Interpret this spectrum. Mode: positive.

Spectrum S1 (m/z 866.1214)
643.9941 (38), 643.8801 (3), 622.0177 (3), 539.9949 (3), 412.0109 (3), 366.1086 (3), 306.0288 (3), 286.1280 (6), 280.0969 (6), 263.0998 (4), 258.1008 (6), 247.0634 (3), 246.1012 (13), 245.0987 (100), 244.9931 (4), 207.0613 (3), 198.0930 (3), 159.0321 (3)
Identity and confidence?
Ion formula probably C25H39N7O19P3S+. Confidence 0.68. Retention 33 s.

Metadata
Source given for the study: animalia
MS platform: maXis
Preparation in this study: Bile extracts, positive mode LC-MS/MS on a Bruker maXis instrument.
Material: bile
Method: positive mode LC-MS/MS, maXis
Project: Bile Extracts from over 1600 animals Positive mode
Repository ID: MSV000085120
